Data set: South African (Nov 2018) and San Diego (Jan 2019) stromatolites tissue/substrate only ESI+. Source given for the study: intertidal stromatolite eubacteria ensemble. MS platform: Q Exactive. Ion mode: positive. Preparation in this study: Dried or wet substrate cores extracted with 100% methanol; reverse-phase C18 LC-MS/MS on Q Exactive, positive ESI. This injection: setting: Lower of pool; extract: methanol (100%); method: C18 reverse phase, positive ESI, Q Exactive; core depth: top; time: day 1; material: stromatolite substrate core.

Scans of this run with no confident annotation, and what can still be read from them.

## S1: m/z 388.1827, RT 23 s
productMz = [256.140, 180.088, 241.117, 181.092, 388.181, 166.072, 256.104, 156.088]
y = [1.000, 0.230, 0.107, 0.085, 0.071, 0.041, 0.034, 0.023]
Ion C15H26N5O7+, likely [M+H]+ of C15H25N5O7; structure open. Estimated probability 0.80.
Assigned peaks: m/z 388.181 C15H26N5O7+ precursor; m/z 256.140 C10H18N5O3+; m/z 180.088 C7H10N5O+; m/z 166.072 C6H8N5O+

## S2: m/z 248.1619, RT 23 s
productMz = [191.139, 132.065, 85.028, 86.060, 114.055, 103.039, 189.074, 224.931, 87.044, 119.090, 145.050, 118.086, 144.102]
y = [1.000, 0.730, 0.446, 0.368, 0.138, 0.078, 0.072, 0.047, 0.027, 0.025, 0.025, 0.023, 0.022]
Fragments with one fitting formula: 132.065 C5H10NO3+, 114.055 C5H8NO2+, 103.039 C4H7O3+, 86.060 C4H8NO+, 85.028 C4H5O2+. No formula scored well. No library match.

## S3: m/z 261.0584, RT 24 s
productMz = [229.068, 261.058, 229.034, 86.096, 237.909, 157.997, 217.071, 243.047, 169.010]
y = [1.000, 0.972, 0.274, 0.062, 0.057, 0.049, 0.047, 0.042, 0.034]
Ion formula probably C8H14NaO8+. A better scan would help confirm this.
